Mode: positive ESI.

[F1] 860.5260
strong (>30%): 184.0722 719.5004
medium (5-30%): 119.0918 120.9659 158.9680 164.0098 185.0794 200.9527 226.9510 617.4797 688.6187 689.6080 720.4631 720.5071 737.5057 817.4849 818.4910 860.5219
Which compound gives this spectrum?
Ion formula probably C44H79NO13P+. It comes off at 8.6 min.
Annotated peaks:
  860.5219: precursor
  818.4910: C42H75O13P+•
  817.4849: C42H74O13P+ (C2H5N lost)
  185.0794: C9H13O4+
  184.0722: C5H15NO4P+
  164.0098: C4H7NO4P+
  158.9680: CH4O7P+

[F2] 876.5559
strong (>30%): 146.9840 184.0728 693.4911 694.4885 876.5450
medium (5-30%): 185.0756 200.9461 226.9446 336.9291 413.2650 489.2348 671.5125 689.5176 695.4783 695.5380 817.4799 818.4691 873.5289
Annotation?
Ion formula probably C45H83NO13P+. It comes off at 8.8 min.
Annotated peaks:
  817.4799: C42H74O13P+ (C3H9N lost)
  695.5380: C41H76O6P+
  695.4783: C43H68O5P+
  694.4885: C39H68NO9+
  693.4911: C40H69O9+
  689.5176: C38H73O10+
  226.9446: C3H2NO9P+•
  184.0728: C5H15NO4P+
  146.9840: C4H4O4P+

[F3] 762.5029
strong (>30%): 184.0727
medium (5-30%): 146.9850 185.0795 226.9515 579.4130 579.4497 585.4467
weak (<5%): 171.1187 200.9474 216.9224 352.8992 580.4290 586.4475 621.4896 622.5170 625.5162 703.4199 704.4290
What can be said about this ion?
Ion formula probably C43H73NO8P+. It comes off at 8.5 min.
Annotated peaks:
  579.4497: C35H64O4P+
  579.4130: C34H60O5P+
  185.0795: C9H13O4+
  184.0727: C5H15NO4P+
  146.9850: C4H4O4P+

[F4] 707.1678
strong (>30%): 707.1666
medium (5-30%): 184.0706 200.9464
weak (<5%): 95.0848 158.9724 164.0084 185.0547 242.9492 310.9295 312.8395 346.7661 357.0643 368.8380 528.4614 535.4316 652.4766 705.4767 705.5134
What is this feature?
Likely siloxane background ion. A better scan would help confirm this. It comes off at 8.6 min.

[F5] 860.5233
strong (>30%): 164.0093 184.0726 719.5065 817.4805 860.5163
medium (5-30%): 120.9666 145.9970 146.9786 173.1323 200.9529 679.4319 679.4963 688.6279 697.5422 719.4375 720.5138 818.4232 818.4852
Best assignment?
Losses from the precursor: C2H8NO4P to 719.5065. Fragments with one fitting formula: 173.1323 C13H17+. No formula scored well. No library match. It comes off at 8.6 min.

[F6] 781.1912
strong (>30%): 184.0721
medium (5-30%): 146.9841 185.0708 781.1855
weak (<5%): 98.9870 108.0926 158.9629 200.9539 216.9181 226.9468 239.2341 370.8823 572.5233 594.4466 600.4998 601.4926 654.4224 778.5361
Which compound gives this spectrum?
Likely siloxane background ion. A better scan would help confirm this. It comes off at 9.0 min.

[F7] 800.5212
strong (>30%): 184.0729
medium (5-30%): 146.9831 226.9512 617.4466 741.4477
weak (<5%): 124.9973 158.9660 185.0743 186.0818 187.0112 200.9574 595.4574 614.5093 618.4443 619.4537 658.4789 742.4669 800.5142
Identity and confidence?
Probably PC 38:9, C46H74NO8P, as [M+H]+. It comes off at 8.9 min.
Annotated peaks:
  800.5142: precursor
  741.4477: C43H66O8P+ (C3H9N lost)
  184.0729: C5H15NO4P+
  146.9831: C4H4O4P+

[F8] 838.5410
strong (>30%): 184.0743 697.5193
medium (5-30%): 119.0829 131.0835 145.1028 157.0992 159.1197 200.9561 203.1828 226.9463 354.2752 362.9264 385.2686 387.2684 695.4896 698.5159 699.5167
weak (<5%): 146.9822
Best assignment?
Ion formula probably C49H77NO8P+. It comes off at 8.6 min.
Annotated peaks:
  698.5159: C46H68NO4+
  697.5193: C47H69O4+
  387.2684: C28H35O+
  385.2686: C18H42O6P+
  354.2752: C17H41NO4P+

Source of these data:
Source given for the study: animalia
Instrument: maXis
Preparation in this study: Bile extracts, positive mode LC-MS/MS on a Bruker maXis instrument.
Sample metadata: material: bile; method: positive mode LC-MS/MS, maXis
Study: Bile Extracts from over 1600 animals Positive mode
Keywords: Bile Acids, Animals, Bile Salts
